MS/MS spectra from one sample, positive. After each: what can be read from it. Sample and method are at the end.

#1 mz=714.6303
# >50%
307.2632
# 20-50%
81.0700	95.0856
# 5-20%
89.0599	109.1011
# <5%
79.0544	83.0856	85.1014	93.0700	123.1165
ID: Tentative formulas, best first: C46H85NO2P+ 0.12. By mass alone: 109.1011 C8H13+, 95.0856 C7H11+, 89.0599 C4H9O2+, 81.0700 C6H9+. tR 562 s.

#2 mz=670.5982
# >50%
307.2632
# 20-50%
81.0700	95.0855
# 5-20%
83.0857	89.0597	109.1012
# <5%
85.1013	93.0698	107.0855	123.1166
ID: Ion formula probably C40H80NO6+. tR 571 s.
Peak formulas, by exact mass: 81.0700 = C6H9+; 83.0857 = C6H11+; 93.0698 = C7H9+; 95.0855 = C7H11+; 109.1012 = C8H13+; 123.1166 = C9H15+; 307.2632 = C20H35O2+

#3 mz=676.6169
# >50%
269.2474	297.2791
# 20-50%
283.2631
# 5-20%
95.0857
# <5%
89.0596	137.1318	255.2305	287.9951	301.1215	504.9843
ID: Tentative formulas, best first: C43H83NO2P+ 0.10. By mass alone: 95.0857 C7H11+. tR 574 s.

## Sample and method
Species named by the depositors: Homo sapiens
Instrument: Q Exactive
Study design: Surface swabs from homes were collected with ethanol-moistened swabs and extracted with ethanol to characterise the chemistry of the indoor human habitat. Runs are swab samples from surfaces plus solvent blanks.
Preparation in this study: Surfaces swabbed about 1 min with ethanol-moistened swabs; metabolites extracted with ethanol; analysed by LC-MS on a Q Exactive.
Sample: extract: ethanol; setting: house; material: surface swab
Study: Homechem LCMS data
Tags: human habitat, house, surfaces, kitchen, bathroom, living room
